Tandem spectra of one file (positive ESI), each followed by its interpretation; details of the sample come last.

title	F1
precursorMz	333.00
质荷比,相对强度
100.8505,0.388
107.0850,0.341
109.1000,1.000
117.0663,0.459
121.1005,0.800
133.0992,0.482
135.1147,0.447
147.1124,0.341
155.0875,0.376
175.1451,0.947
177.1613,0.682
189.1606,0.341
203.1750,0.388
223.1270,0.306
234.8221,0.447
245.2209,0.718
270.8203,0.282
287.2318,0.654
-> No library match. No confident formula. RT = 7 s CE 15.

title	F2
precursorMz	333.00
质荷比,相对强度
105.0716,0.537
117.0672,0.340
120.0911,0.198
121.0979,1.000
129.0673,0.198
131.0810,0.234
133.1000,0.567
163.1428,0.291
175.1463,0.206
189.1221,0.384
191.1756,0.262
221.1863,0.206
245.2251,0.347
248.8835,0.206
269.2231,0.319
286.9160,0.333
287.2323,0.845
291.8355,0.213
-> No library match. No confident formula. RT = 9 s CE 15.

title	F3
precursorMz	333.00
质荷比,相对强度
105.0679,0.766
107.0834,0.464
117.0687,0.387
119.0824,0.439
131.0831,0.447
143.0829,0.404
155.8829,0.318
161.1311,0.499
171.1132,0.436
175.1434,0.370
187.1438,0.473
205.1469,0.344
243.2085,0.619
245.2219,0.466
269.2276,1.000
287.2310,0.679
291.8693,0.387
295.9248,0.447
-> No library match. No confident formula. RT = 17 s CE 15.

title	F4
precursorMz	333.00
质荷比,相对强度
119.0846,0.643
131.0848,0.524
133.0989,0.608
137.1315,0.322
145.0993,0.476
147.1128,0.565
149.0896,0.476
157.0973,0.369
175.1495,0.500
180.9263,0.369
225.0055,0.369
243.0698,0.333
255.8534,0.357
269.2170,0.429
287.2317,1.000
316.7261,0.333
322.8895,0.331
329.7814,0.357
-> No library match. No confident formula. RT = 21 s CE 15.

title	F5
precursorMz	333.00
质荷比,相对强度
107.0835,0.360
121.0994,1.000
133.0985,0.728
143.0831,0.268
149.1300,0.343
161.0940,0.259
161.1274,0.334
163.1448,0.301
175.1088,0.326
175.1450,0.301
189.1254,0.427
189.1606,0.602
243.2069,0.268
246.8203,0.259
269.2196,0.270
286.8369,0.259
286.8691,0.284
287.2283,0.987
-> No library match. No confident formula. RT = 24 s CE 15.

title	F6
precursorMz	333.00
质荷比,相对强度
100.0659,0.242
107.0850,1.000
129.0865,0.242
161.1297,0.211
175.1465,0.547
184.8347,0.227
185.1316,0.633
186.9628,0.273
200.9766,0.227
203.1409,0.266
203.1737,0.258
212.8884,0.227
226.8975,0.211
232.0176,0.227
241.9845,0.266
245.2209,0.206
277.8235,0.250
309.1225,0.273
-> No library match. No confident formula. RT = 28 s CE 15.

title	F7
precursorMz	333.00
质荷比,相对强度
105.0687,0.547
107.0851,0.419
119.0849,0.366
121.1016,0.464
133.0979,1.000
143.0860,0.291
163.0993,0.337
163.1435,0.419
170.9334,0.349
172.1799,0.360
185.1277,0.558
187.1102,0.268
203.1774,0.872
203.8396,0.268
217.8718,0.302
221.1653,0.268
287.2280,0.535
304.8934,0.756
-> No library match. No confident formula. RT = 30 s CE 15.

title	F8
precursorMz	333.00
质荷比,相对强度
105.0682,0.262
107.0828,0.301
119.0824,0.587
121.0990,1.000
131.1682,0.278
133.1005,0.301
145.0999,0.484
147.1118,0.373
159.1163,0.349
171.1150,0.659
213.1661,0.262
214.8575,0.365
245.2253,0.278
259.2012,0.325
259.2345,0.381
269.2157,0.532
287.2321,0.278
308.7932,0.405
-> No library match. No confident formula. RT = 32 s CE 15.

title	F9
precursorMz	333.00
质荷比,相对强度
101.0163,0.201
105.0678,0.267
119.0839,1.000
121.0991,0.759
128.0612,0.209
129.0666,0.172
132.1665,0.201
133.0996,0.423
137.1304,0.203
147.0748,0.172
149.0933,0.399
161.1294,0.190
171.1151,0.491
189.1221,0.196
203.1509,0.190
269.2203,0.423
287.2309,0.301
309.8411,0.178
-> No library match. No confident formula. RT = 34 s CE 15.

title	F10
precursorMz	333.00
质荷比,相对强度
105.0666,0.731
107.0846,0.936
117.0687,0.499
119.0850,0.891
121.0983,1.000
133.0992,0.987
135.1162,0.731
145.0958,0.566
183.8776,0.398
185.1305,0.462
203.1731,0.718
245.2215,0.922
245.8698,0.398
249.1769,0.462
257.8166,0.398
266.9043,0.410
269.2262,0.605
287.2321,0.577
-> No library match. No confident formula. RT = 36 s CE 15.

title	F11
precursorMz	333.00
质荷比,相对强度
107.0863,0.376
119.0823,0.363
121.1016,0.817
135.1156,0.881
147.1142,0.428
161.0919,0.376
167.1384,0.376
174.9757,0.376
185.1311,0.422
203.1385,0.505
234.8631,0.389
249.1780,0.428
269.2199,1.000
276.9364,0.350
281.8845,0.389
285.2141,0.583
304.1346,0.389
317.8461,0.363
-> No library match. No confident formula. RT = 38 s CE 15.

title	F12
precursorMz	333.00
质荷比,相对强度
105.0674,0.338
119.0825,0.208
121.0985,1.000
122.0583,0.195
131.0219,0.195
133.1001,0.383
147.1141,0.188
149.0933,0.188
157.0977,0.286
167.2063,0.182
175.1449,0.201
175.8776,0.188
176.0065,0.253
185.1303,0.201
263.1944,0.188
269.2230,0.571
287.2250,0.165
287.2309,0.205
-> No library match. No confident formula. RT = 45 s CE 15.

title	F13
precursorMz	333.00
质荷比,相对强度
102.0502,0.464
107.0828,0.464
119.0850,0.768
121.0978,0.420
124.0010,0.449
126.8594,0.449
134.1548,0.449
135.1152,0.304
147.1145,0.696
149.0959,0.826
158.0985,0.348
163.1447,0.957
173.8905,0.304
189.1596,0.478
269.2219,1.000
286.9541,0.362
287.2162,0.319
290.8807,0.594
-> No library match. No confident formula. RT = 47 s CE 15.

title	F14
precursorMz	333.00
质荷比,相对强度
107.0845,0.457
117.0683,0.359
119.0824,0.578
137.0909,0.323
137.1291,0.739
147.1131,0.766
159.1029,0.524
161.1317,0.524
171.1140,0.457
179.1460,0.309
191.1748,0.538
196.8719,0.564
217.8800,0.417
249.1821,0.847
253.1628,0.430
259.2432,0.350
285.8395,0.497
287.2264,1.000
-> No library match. No confident formula. RT = 51 s CE 15.

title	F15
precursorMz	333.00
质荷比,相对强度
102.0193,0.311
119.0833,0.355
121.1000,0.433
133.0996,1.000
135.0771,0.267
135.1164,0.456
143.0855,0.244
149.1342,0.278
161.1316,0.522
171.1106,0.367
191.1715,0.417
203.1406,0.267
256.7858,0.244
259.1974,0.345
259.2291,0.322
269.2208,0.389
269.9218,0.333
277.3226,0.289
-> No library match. No confident formula. RT = 55 s CE 15.

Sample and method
Mass spectrometer: Waters SYNAPT G2-S
